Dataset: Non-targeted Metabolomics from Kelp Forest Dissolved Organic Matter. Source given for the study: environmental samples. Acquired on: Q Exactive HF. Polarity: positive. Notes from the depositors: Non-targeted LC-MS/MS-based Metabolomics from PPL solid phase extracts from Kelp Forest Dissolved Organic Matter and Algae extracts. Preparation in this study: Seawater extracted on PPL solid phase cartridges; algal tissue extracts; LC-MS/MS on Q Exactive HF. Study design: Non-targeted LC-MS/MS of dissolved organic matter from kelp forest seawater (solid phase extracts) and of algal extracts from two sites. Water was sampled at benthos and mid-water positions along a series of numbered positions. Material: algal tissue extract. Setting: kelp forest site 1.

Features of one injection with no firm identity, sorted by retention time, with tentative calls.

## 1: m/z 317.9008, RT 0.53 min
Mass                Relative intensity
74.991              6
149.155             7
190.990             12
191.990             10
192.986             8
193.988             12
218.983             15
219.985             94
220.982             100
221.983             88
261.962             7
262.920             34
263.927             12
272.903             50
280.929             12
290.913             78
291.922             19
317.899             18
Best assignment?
Reads as inorganic or metal-containing ion.

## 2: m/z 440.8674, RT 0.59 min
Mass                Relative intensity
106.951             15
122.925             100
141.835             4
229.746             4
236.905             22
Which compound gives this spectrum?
Reads as inorganic or metal-containing ion.

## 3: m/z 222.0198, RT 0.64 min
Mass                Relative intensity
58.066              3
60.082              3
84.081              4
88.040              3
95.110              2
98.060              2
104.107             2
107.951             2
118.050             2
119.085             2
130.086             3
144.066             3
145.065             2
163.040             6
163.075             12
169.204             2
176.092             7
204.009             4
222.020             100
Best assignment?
Composition C5H13KNO4S+; not identified further. This ion alone may not settle the call.
